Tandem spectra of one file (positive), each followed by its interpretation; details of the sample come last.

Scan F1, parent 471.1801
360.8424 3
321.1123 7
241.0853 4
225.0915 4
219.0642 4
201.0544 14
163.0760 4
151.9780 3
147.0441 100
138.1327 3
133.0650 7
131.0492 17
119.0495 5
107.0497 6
Best ion formula, uncertain: C29H27O6+. Estimated probability 0.73. Elutes at 4.3 min.
Peaks: 107.0497 C7H7O+ | 119.0495 C8H7O+ | 131.0492 C9H7O+ | 133.0650 C9H9O+ | 147.0441 C9H7O2+ | 201.0544 C12H9O3+ | 321.1123 C20H17O4+

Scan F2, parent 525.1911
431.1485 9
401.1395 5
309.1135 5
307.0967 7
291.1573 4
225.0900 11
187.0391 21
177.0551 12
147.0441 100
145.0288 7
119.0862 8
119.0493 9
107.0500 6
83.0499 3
Best ion formula, uncertain: C32H29O7+. Estimated probability 0.55. Elutes at 4.3 min.
Peaks: 107.0500 C7H7O+ | 119.0493 C8H7O+ | 119.0862 C9H11+ | 145.0288 C9H5O2+ | 147.0441 C9H7O2+ | 177.0551 C10H9O3+ | 187.0391 C11H7O3+ | 307.0967 C19H15O4+ | 309.1135 C19H17O4+ | 401.1395 C25H21O5+ | 431.1485 C26H23O6+ loss of C6H6O

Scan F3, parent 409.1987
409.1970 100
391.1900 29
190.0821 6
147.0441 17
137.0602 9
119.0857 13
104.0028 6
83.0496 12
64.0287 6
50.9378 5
Best ion formula, uncertain: C23H30NaO5+. Estimated probability 0.62. Elutes at 4.3 min.
Peaks: 83.0496 C5H7O+ | 119.0857 C9H11+ | 137.0602 C8H9O2+ | 147.0441 C9H7O2+ | 391.1900 C23H28NaO4+ loss of H2O | 409.1970 C23H30NaO5+ (precursor)
Chance of each structure for C23H30O5 [M+Na]+: 17-phenyl trinor Prostaglandin E2, O=C(O)CCCC=CCC1C(=O)CC(O)C1C=CC(O)CCc1ccccc1 (0.30) | other (0.70)

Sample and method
Source given for the study: Homo sapiens
Mass spectrometer: Q Exactive
Study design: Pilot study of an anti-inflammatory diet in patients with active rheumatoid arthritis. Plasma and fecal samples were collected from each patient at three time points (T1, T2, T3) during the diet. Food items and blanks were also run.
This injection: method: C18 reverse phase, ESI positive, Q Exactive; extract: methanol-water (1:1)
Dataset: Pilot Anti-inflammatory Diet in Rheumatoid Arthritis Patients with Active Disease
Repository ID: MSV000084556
